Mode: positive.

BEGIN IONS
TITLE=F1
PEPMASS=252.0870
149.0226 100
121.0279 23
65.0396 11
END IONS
Main product ions: 149.0226 C8H5O3+, 121.0279 C7H5O2+. Ion formula probably C12H14NO5+. Collision energy 15.
